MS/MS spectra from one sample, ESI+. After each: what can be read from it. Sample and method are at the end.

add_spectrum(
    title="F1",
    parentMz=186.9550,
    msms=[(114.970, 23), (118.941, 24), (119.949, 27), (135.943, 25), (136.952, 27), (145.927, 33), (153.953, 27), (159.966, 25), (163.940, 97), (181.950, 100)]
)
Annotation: Likely inorganic or metal-containing ion. Confidence 0.80. Eluted at 15.0 min.

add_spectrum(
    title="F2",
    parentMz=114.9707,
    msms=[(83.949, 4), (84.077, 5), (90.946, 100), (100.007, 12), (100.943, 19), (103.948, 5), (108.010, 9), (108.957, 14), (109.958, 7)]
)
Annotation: Likely inorganic or metal-containing ion. Confidence 0.80. Eluted at 15.0 min.

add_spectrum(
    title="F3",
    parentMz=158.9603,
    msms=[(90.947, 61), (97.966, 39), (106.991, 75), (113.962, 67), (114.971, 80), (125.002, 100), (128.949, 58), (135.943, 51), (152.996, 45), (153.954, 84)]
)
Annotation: Likely inorganic or metal-containing ion. Confidence 0.80. Eluted at 15.0 min.

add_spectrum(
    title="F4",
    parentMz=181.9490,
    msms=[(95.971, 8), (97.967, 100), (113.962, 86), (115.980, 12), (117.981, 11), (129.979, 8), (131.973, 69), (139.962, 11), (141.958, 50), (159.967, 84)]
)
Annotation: Likely inorganic or metal-containing ion. Confidence 0.80. Eluted at 15.0 min.

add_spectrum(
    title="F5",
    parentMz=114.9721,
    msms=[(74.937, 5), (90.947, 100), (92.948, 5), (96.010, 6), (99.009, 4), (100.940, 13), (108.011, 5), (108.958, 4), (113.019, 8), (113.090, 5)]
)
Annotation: Likely inorganic or metal-containing ion. Confidence 0.80. Eluted at 15.0 min.

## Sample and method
Organism: Citrus sinensis
Acquired on: maXis 4G
Preparation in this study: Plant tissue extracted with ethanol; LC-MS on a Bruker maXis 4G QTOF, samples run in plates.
Study design: Citrus trees in groves affected by huanglongbing (HLB, citrus greening) were sampled for leaves, roots and budwood, and extracted with ethanol for untargeted metabolomics. The design compares tissues and disease ratings across rootstocks, scions and groves.
Sample metadata: genotype: rootstock: Cleopatra Mandarin; material: Budwood; hlb disease rating: 3; strain: Temple
Data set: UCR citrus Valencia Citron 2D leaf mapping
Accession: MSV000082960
